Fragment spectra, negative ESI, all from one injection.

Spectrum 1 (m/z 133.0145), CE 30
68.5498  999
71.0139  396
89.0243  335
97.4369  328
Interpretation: Ion formula C4H5O5-; adduct and structure open. A better scan would help confirm this. Much of the strong signal is not assigned to this ion. The spectrum may be mixed. Retention 1.6 min.

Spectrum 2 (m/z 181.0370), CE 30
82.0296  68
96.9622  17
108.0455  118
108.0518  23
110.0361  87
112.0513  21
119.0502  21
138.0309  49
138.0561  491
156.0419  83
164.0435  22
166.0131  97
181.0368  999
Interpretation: Ion formula C6H5N4O3-; adduct and structure open. Retention 1.6 min.

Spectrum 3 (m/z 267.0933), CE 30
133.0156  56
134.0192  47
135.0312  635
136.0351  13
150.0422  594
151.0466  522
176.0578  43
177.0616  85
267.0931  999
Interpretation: C10H12N5O4-; most likely C10H13N5O4 as [M-H]-. No structure assigned. The selected precursor is its M+1 isotope peak. Estimated probability 0.84. Retention 1.7 min.

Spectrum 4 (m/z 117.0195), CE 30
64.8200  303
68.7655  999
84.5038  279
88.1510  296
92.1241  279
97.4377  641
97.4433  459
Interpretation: Ion formula C4H5O4-; adduct and structure open. A better scan would help confirm this. Much of the strong signal is not assigned to this ion. Retention 1.7 min.

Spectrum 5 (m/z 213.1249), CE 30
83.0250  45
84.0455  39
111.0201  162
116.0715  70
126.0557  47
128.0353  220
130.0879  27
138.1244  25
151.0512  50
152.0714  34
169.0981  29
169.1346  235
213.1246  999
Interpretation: Tentatively H-Pro-Val-OH, CC(C)C(NC(=O)C1CCCN1)C(=O)O or a related isomer (C10H18N2O3, [M-H]-). Estimated probability 0.52. Retention 1.7 min.
Peak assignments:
- 83.0250: C3H3N2O-
- 84.0455: C4H6NO-
- 111.0201: C4H3N2O2-
- 116.0715: C5H10NO2- loss of C5H7NO
- 126.0557: C6H8NO2- loss of C4H9NO
- 128.0353: C5H6NO3- loss of C5H11N
- 130.0879: C6H12NO2- loss of C4H5NO
- 151.0512: C7H7N2O2- loss of C3H10O
- 152.0714: C8H10NO2- loss of C2H7NO
- 169.0981: C8H13N2O2- loss of C2H4O
- 169.1346: C9H17N2O- loss of CO2
- 213.1246: C10H17N2O3- precursor
Possible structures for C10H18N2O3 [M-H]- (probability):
- 0.52 H-Pro-Val-OH, CC(C)C(NC(=O)C1CCCN1)C(=O)O
- 0.48 other

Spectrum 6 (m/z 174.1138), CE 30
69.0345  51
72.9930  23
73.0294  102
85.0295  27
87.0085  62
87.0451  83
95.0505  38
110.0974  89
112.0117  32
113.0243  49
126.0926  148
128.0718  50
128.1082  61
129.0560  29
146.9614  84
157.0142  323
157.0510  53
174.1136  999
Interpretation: Ion formula probably C8H16NO3-. Estimated probability 0.84. Retention 1.7 min.
Peak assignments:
- 69.0345: C4H5O-
- 72.9930: C2HO3-
- 73.0294: C3H5O2-
- 85.0295: C4H5O2- loss of C4H11NO
- 87.0085: C3H3O3- loss of C5H13N
- 87.0451: C4H7O2- loss of C4H9NO
- 95.0505: C6H7O- loss of C2H9NO2
- 110.0974: C7H12N- loss of CH2O2 + H2O
- 126.0926: C7H12NO- loss of CH4O2
- 128.0718: C6H10NO2- loss of C2H6O
- 128.1082: C7H14NO- loss of CH2O2
- 129.0560: C6H9O3- loss of C2H7N
- 174.1136: C8H16NO3- precursor

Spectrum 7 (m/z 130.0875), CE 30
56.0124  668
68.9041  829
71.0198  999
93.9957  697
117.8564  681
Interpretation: Ion formula C6H12NO2-; adduct and structure open. Possibly formed in the source. Much of the strong signal is not assigned to this ion. Retention 1.7 min.

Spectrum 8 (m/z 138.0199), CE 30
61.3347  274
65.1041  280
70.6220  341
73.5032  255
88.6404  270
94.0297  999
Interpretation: Ion formula C6H4NO3-; adduct and structure open. A better scan would help confirm this. Much of the strong signal is not assigned to this ion. Retention 1.7 min.

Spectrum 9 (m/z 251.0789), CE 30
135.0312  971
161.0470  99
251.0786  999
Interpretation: Likely Deoxyinosine, O=c1[nH]cnc2c1ncn2C1CC(O)C(CO)O1 (C10H12N4O4, [M-H]-). Estimated probability 0.75. Retention 1.8 min.
Peak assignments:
- 135.0312: C5H3N4O- (piece *n1cnc2c(=O)[nH]cnc21)
- 161.0470: C7H5N4O- loss of C3H6O3
- 251.0786: C10H11N4O4- precursor
Possible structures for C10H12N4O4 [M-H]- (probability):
- 0.75 Deoxyinosine, O=c1[nH]cnc2c1ncn2C1CC(O)C(CO)O1
- 0.25 other

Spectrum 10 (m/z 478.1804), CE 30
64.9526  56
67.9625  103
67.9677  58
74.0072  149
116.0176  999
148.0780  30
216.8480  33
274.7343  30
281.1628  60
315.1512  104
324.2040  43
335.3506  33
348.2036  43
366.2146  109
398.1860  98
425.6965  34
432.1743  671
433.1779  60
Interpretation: Neutral losses: CH2O2 to 432.1743. Retention 1.9 min.

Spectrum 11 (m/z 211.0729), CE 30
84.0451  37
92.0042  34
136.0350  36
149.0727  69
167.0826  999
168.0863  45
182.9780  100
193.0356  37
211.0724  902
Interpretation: C9H11N2O4-; most likely C9H12N2O4 as [M-H]-. No structure assigned. Estimated probability 0.84. Retention 1.9 min.
Peak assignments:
- 149.0727: C8H9N2O- loss of CH2O3
- 167.0826: C8H11N2O2- loss of CO2
- 211.0724: C9H11N2O4- precursor

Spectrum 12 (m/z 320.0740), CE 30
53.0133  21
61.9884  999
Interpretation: Tentative formulas, best first: C10H14N3O9- (score 0.86, explains 58%); C16H12F2NO4- (score 0.09, explains 58%). Retention 1.9 min.

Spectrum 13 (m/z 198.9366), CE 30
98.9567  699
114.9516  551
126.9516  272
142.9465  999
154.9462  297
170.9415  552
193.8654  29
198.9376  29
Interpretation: Likely inorganic or metal-containing ion. Estimated probability 0.80. Retention 1.9 min.

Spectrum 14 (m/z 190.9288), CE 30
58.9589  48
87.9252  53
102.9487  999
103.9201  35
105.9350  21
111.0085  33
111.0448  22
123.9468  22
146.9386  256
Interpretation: Likely inorganic or metal-containing ion. Estimated probability 0.80. Retention 2.0 min.

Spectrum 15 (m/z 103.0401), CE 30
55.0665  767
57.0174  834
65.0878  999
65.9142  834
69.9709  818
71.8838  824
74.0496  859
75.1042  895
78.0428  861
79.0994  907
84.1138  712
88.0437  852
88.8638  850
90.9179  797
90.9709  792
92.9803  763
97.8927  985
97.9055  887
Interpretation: Ion formula probably C4H7O3-. Much of the strong signal is not assigned to this ion. Retention 2.0 min.

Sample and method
MS platform: Thermo Scientific Q Exactive Plus
Accession: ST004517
